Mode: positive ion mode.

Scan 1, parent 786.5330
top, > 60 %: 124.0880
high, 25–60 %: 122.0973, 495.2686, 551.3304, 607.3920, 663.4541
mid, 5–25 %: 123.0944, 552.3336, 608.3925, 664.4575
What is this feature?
By mass alone: 122.0973 C8H12N+. No formula scored well. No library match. Observed at 501 s.

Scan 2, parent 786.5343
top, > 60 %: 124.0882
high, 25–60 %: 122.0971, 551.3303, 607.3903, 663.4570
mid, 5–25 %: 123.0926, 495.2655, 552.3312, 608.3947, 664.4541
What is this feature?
By mass alone: 123.0926 C7H11N2+, 122.0971 C8H12N+. No formula scored well. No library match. Observed at 502 s.

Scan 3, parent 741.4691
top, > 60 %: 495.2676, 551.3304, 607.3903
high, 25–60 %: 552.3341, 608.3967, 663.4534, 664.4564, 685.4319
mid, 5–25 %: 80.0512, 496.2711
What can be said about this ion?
By mass alone: 80.0512 C5H6N+. No formula scored well. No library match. Observed at 502 s.

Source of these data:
MS platform: impact HD
Material: mixture of 33 dietary reference standards
Run type: standard
Project: Mixture of 33 substrates commonly found in diet - Stability test
Keywords: chemical standards, food compounds
